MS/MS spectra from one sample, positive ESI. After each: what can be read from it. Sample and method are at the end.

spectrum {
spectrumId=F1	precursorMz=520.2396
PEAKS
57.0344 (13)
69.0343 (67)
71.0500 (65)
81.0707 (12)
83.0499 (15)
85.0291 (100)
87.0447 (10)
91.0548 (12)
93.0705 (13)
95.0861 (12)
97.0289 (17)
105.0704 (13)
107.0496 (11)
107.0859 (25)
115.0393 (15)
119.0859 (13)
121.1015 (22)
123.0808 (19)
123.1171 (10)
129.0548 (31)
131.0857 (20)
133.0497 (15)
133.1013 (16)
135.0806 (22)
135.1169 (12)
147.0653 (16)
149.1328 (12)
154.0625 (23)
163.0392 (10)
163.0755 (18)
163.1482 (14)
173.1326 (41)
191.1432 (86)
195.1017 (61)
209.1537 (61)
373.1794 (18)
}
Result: Best ion formula, uncertain: C23H38NO12+. Estimated probability 0.60. Collision energy 27.5.
Peak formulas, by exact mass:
  57.0344 = C3H5O+
  69.0343 = C4H5O+
  71.0500 = C4H7O+
  81.0707 = C6H9+
  83.0499 = C5H7O+
  85.0291 = C4H5O2+
  87.0447 = C4H7O2+
  91.0548 = C7H7+
  93.0705 = C7H9+
  95.0861 = C7H11+
  97.0289 = C5H5O2+
  105.0704 = C8H9+
  107.0496 = C7H7O+
  107.0859 = C8H11+
  115.0393 = C5H7O3+
  119.0859 = C9H11+
  121.1015 = C9H13+
  123.0808 = C8H11O+
  123.1171 = C9H15+
  129.0548 = C6H9O3+
  131.0857 = C10H11+
  133.0497 = C5H9O4+
  133.1013 = C10H13+
  135.0806 = C9H11O+
  135.1169 = C10H15+
  147.0653 = C6H11O4+
  149.1328 = C11H17+
  154.0625 = C8H10O3+•
  163.0392 = C9H7O3+
  163.0755 = C10H11O2+
  163.1482 = C12H19+
  173.1326 = C13H17+
  191.1432 = C13H19O+
  195.1017 = C11H15O3+
  209.1537 = C13H21O2+

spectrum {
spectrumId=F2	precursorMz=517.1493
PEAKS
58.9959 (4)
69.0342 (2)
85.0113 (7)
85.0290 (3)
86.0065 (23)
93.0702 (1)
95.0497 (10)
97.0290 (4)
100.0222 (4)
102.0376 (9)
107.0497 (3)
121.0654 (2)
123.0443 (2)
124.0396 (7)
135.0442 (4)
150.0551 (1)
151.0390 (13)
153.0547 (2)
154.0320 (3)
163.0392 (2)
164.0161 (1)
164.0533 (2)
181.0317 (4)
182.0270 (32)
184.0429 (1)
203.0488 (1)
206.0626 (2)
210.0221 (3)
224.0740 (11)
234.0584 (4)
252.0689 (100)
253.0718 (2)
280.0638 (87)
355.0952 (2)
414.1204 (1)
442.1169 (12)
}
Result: Losses from the precursor: C2H5NO2 to 442.1169. By mass alone: 124.0396 C6H6NO2+, 95.0497 C6H7O+. Tentative formulas, best first: C21H29N2O11S+ 0.26. Collision energy 27.5.

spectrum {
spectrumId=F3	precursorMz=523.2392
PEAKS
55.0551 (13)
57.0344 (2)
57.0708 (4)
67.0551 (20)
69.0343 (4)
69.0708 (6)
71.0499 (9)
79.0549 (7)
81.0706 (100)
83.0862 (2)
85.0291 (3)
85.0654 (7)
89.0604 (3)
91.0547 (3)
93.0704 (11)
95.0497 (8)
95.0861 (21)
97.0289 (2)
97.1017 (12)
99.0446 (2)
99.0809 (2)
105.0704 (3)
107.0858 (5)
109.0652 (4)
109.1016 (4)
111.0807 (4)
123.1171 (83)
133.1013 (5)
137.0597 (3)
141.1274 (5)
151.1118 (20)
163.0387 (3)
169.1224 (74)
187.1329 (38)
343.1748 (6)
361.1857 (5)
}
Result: Ion C23H39O13+, likely [M+H]+ of C23H38O13; structure open. Estimated probability 0.79. Collision energy 27.5.
Peak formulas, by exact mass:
  55.0551 = C4H7+
  67.0551 = C5H7+
  69.0708 = C5H9+
  71.0499 = C4H7O+
  79.0549 = C6H7+
  81.0706 = C6H9+
  85.0654 = C5H9O+
  93.0704 = C7H9+
  95.0497 = C6H7O+
  95.0861 = C7H11+
  97.1017 = C7H13+
  107.0858 = C8H11+
  109.0652 = C7H9O+
  111.0807 = C7H11O+
  123.1171 = C9H15+
  133.1013 = C10H13+
  141.1274 = C9H17O+
  151.1118 = C10H15O+
  169.1224 = C10H17O2+
  187.1329 = C10H19O3+
  343.1748 = C17H27O7+
  361.1857 = C17H29O8+

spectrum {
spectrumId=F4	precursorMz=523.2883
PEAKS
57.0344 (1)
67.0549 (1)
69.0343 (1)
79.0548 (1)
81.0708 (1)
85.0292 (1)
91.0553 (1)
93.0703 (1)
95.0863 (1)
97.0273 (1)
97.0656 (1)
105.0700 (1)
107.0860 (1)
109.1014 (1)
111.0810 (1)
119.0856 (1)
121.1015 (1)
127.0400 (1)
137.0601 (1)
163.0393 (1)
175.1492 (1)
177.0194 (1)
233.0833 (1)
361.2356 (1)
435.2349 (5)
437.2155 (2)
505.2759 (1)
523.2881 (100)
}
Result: Best ion formula, uncertain: C26H44NaO9+. Estimated probability 0.82. Collision energy 27.5.
Peak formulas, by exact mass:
  57.0344 = C3H5O+
  67.0549 = C5H7+
  69.0343 = C4H5O+
  79.0548 = C6H7+
  81.0708 = C6H9+
  85.0292 = C4H5O2+
  91.0553 = C7H7+
  93.0703 = C7H9+
  95.0863 = C7H11+
  97.0656 = C6H9O+
  105.0700 = C8H9+
  107.0860 = C8H11+
  109.1014 = C8H13+
  111.0810 = C7H11O+
  119.0856 = C9H11+
  121.1015 = C9H13+
  127.0400 = C6H7O3+
  137.0601 = C8H9O2+
  163.0393 = C9H7O3+
  175.1492 = C13H19+
  177.0194 = C9H5O4+
  361.2356 = C20H34NaO4+
  435.2349 = C22H36NaO7+ (loss of C4H8O2)
  437.2155 = C21H34NaO8+ (loss of C5H10O)
  523.2881 = C26H44NaO9+ precursor

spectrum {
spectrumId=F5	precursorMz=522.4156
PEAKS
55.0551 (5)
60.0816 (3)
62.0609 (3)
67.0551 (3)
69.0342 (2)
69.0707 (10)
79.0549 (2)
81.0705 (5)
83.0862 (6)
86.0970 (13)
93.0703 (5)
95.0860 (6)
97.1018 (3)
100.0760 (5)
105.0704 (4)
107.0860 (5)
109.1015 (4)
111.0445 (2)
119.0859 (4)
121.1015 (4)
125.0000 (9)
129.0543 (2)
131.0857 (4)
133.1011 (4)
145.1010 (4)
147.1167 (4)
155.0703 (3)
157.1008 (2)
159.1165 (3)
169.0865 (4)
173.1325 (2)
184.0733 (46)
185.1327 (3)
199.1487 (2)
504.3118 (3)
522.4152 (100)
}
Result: By mass alone: 173.1325 C13H17+, 169.0865 C9H13O3+, 155.0703 C8H11O3+, 147.1167 C11H15+, 145.1010 C11H13+, 133.1011 C10H13+, 131.0857 C10H11+, 121.1015 C9H13+, 119.0859 C9H11+, 109.1015 C8H13+, 107.0860 C8H11+, 105.0704 C8H9+, 100.0760 C5H10NO+, 97.1018 C7H13+, 95.0860 C7H11+, 93.0703 C7H9+, 86.0970 C5H12N+, 83.0862 C6H11+. Collision energy 27.5.

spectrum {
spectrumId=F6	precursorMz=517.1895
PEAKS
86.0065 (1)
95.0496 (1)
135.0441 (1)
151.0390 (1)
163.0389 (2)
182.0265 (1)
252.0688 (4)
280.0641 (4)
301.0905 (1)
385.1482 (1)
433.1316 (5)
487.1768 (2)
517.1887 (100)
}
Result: Losses from the precursor: C5H8O4 to 385.1482. By mass alone: 151.0390 C8H7O3+, 95.0496 C6H7O+. Collision energy 27.5.

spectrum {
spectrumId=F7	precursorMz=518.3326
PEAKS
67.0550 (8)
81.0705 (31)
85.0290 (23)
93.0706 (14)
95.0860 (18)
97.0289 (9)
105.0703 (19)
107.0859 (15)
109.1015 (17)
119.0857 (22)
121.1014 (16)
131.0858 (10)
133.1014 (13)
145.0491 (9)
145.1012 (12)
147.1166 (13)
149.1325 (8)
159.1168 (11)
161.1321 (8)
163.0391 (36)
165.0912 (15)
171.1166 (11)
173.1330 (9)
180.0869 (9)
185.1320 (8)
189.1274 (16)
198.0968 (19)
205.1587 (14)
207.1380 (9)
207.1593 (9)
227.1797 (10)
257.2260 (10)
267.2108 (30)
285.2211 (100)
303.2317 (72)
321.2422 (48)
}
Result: Ion C26H48NO9+, likely [M+NH4]+ of C26H44O9; structure open. Estimated probability 0.90. Collision energy 27.5.
Peak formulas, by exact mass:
  67.0550 = C5H7+
  81.0705 = C6H9+
  85.0290 = C4H5O2+
  93.0706 = C7H9+
  95.0860 = C7H11+
  97.0289 = C5H5O2+
  105.0703 = C8H9+
  107.0859 = C8H11+
  109.1015 = C8H13+
  119.0857 = C9H11+
  121.1014 = C9H13+
  131.0858 = C10H11+
  133.1014 = C10H13+
  145.0491 = C6H9O4+
  145.1012 = C11H13+
  147.1166 = C11H15+
  149.1325 = C11H17+
  159.1168 = C12H15+
  161.1321 = C12H17+
  163.0391 = C9H7O3+
  165.0912 = C10H13O2+
  171.1166 = C13H15+
  173.1330 = C13H17+
  180.0869 = C6H14NO5+
  185.1320 = C14H17+
  189.1274 = C13H17O+
  198.0968 = C6H16NO6+
  205.1587 = C14H21O+
  207.1380 = C13H19O2+
  207.1593 = C10H23O4+
  227.1797 = C17H23+
  257.2260 = C19H29+
  267.2108 = C20H27+
  321.2422 = C20H33O3+

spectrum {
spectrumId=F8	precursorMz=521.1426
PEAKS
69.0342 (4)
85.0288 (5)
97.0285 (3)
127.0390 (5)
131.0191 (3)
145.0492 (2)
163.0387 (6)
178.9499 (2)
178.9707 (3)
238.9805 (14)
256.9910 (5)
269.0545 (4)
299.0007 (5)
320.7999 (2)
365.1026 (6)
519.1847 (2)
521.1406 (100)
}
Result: By mass alone: 127.0390 C6H7O3+, 97.0285 C5H5O2+, 85.0288 C4H5O2+. Collision energy 27.5.

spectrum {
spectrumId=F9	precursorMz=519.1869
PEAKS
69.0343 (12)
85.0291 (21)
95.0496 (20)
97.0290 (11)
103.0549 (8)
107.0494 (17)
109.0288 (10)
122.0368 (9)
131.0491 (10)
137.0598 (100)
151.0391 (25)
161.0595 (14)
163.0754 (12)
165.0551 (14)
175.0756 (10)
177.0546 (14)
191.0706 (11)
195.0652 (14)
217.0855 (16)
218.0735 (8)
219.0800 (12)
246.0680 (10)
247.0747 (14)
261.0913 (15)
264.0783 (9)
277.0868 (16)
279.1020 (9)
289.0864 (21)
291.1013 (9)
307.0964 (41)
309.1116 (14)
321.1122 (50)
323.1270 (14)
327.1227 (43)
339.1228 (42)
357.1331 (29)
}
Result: Tentatively COc1cc(C2Oc3c(OC)cc(C=CC=O)cc3C2COC2OC(CO)C(O)C(O)C2O)ccc1O or a related isomer (C26H30O11, [M+H]+). Estimated probability 0.51. Collision energy 27.5.
Chance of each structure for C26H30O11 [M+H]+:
  COc1cc(C2Oc3c(OC)cc(C=CC=O)cc3C2COC2OC(CO)C(O)C(O)C2O)ccc1O: 0.19
  something else: 0.81
Peak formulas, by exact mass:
  69.0343 = C4H5O+
  85.0291 = C4H5O2+
  95.0496 = C6H7O+
  97.0290 = C5H5O2+
  103.0549 = C8H7+
  107.0494 = C7H7O+
  109.0288 = C6H5O2+
  131.0491 = C9H7O+
  137.0598 = C8H9O2+
  151.0391 = C8H7O3+
  161.0595 = C10H9O2+
  163.0754 = C10H11O2+
  165.0551 = C9H9O3+
  175.0756 = C11H11O2+
  177.0546 = C10H9O3+
  191.0706 = C11H11O3+
  195.0652 = C10H11O4+
  217.0855 = C13H13O3+
  219.0800 = C16H11O+
  246.0680 = C17H10O2+•
  261.0913 = C18H13O2+
  277.0868 = C18H13O3+
  279.1020 = C18H15O3+
  291.1013 = C19H15O3+
  307.0964 = C19H15O4+
  321.1122 = C20H17O4+
  327.1227 = C19H19O5+
  339.1228 = C20H19O5+
  357.1331 = C20H21O6+

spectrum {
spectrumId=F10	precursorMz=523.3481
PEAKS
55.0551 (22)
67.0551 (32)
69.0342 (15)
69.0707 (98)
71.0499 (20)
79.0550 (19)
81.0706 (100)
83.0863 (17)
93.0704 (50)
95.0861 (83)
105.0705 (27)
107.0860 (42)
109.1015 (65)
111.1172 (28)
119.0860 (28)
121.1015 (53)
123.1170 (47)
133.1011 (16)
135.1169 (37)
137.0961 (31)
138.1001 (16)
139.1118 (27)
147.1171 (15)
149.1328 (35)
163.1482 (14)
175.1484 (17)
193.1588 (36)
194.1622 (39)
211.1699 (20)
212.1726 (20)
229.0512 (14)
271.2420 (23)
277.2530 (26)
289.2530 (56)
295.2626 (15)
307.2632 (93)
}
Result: By mass alone: 163.1482 C12H19+, 149.1328 C11H17+, 147.1171 C11H15+, 139.1118 C9H15O+, 137.0961 C9H13O+, 135.1169 C10H15+, 133.1011 C10H13+, 123.1170 C9H15+, 121.1015 C9H13+, 119.0860 C9H11+, 111.1172 C8H15+, 109.1015 C8H13+, 107.0860 C8H11+, 105.0705 C8H9+, 95.0861 C7H11+, 93.0704 C7H9+. Collision energy 27.5.

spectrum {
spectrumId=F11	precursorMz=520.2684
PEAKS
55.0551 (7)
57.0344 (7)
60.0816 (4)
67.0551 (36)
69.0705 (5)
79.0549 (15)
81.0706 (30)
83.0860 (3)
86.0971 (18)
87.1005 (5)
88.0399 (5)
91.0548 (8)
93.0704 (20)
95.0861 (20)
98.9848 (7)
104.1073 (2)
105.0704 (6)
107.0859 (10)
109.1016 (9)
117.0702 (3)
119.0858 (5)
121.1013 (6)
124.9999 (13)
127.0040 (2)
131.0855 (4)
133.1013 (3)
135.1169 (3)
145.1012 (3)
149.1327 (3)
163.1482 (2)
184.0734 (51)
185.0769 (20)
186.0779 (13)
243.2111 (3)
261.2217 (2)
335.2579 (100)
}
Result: Tentatively the lipid LPS 18:3 (C24H42NO9P, [M+H]+). Estimated probability 0.51. Collision energy 27.5.
Peak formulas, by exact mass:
  55.0551 = C4H7+
  57.0344 = C3H5O+
  60.0816 = C3H10N+
  67.0551 = C5H7+
  69.0705 = C5H9+
  79.0549 = C6H7+
  81.0706 = C6H9+
  86.0971 = C5H12N+
  88.0399 = C3H6NO2+
  91.0548 = C7H7+
  93.0704 = C7H9+
  95.0861 = C7H11+
  98.9848 = H4O4P+
  105.0704 = C8H9+
  107.0859 = C8H11+
  109.1016 = C8H13+
  119.0858 = C9H11+
  121.1013 = C9H13+
  124.9999 = C2H6O4P+
  131.0855 = C10H11+
  184.0734 = C5H15NO4P+
  335.2579 = C21H35O3+

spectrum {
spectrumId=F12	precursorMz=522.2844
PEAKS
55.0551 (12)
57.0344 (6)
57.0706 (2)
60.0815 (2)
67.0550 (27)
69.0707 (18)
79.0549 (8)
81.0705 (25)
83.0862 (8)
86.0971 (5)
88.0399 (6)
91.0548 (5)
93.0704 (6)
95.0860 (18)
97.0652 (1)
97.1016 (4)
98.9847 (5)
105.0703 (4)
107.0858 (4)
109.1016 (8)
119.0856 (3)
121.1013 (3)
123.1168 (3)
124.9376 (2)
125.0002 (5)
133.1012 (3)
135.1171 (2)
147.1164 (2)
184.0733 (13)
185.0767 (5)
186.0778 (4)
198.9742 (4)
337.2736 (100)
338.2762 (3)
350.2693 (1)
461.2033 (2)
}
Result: Probably LPS 18:2, C24H44NO9P, as [M+H]+. Estimated probability 0.84. Collision energy 27.5.
Peak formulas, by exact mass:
  55.0551 = C4H7+
  57.0344 = C3H5O+
  67.0550 = C5H7+
  69.0707 = C5H9+
  79.0549 = C6H7+
  81.0705 = C6H9+
  83.0862 = C6H11+
  86.0971 = C5H12N+
  88.0399 = C3H6NO2+
  91.0548 = C7H7+
  93.0704 = C7H9+
  95.0860 = C7H11+
  98.9847 = H4O4P+
  107.0858 = C8H11+
  109.1016 = C8H13+
  125.0002 = C2H6O4P+
  184.0733 = C5H15NO4P+
  337.2736 = C21H37O3+

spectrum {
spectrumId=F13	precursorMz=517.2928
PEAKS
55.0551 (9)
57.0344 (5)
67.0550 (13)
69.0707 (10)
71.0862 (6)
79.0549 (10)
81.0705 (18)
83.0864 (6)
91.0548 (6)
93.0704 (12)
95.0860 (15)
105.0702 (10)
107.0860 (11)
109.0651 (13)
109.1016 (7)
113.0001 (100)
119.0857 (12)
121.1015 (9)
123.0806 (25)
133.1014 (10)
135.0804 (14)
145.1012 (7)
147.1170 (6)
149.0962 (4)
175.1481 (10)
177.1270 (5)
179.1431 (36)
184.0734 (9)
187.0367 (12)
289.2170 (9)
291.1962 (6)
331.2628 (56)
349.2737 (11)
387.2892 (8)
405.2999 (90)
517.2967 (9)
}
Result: Best ion formula, uncertain: C26H46O8P+. Estimated probability 0.67. Collision energy 27.5.
Peak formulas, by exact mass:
  55.0551 = C4H7+
  57.0344 = C3H5O+
  67.0550 = C5H7+
  69.0707 = C5H9+
  71.0862 = C5H11+
  79.0549 = C6H7+
  81.0705 = C6H9+
  83.0864 = C6H11+
  91.0548 = C7H7+
  93.0704 = C7H9+
  95.0860 = C7H11+
  105.0702 = C8H9+
  107.0860 = C8H11+
  109.0651 = C7H9O+
  109.1016 = C8H13+
  113.0001 = CH6O4P+
  119.0857 = C9H11+
  121.1015 = C9H13+
  123.0806 = C8H11O+
  133.1014 = C10H13+
  135.0804 = C9H11O+
  145.1012 = C11H13+
  147.1170 = C11H15+
  149.0962 = C10H13O+
  175.1481 = C13H19+
  177.1270 = C12H17O+
  179.1431 = C12H19O+
  187.0367 = C4H12O6P+
  289.2170 = C19H29O2+
  291.1962 = C18H27O3+
  331.2628 = C22H35O2+
  349.2737 = C22H37O3+
  387.2892 = C25H39O3+
  405.2999 = C25H41O4+
  517.2967 = C26H46O8P+ precursor

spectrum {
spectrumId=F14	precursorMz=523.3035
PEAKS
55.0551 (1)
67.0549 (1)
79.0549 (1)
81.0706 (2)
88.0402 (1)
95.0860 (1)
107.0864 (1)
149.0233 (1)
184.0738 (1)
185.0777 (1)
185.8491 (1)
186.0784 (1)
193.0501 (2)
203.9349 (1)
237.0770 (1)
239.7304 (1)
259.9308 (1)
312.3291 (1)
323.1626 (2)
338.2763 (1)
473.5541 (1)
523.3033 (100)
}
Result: By mass alone: 149.0233 C8H5O3+, 95.0860 C7H11+. Often a marker: 149.0233 (phthalate); isomers are possible. Collision energy 27.5.

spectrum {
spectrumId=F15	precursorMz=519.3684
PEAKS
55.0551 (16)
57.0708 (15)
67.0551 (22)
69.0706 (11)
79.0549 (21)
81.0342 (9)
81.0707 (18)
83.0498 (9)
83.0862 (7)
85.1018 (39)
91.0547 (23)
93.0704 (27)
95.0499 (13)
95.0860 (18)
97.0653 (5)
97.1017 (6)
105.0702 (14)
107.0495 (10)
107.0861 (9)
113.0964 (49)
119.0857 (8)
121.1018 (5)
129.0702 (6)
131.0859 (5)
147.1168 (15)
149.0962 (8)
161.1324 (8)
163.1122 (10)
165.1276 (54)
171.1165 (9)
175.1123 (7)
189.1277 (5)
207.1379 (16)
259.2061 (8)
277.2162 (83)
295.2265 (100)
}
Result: Best ion formula, uncertain: C31H51O6+. Estimated probability 0.78. Collision energy 27.5.
Peak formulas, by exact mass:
  55.0551 = C4H7+
  57.0708 = C4H9+
  67.0551 = C5H7+
  69.0706 = C5H9+
  79.0549 = C6H7+
  81.0342 = C5H5O+
  81.0707 = C6H9+
  83.0498 = C5H7O+
  83.0862 = C6H11+
  85.1018 = C6H13+
  91.0547 = C7H7+
  93.0704 = C7H9+
  95.0499 = C6H7O+
  95.0860 = C7H11+
  97.0653 = C6H9O+
  97.1017 = C7H13+
  105.0702 = C8H9+
  107.0495 = C7H7O+
  107.0861 = C8H11+
  113.0964 = C7H13O+
  119.0857 = C9H11+
  121.1018 = C9H13+
  129.0702 = C10H9+
  131.0859 = C10H11+
  147.1168 = C11H15+
  149.0962 = C10H13O+
  161.1324 = C12H17+
  163.1122 = C11H15O+
  165.1276 = C11H17O+
  171.1165 = C13H15+
  175.1123 = C12H15O+
  189.1277 = C13H17O+
  207.1379 = C13H19O2+
  259.2061 = C18H27O+
  277.2162 = C18H29O2+
  295.2265 = C18H31O3+

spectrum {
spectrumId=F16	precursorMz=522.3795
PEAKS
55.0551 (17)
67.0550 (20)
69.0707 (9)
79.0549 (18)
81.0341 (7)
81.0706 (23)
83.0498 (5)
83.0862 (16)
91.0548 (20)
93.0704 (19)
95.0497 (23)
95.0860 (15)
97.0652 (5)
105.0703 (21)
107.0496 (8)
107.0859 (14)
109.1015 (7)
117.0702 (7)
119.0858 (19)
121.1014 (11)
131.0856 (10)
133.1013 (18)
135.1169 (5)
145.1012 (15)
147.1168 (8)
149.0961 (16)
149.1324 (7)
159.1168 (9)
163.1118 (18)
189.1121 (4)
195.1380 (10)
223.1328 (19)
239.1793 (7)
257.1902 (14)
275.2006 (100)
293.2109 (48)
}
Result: Ion C30H52NO6+, likely [M+NH4]+ of C30H48O6; structure open. Estimated probability 0.84. Collision energy 27.5.
Peak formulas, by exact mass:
  55.0551 = C4H7+
  67.0550 = C5H7+
  69.0707 = C5H9+
  79.0549 = C6H7+
  81.0341 = C5H5O+
  81.0706 = C6H9+
  83.0498 = C5H7O+
  83.0862 = C6H11+
  91.0548 = C7H7+
  93.0704 = C7H9+
  95.0497 = C6H7O+
  95.0860 = C7H11+
  97.0652 = C6H9O+
  105.0703 = C8H9+
  107.0496 = C7H7O+
  107.0859 = C8H11+
  109.1015 = C8H13+
  117.0702 = C9H9+
  119.0858 = C9H11+
  121.1014 = C9H13+
  131.0856 = C10H11+
  133.1013 = C10H13+
  135.1169 = C10H15+
  145.1012 = C11H13+
  147.1168 = C11H15+
  149.0961 = C10H13O+
  149.1324 = C11H17+
  159.1168 = C12H15+
  163.1118 = C11H15O+
  189.1121 = C9H17O4+
  195.1380 = C12H19O2+
  223.1328 = C13H19O3+
  239.1793 = C18H23+
  257.1902 = C18H25O+
  275.2006 = C18H27O2+
  293.2109 = C18H29O3+
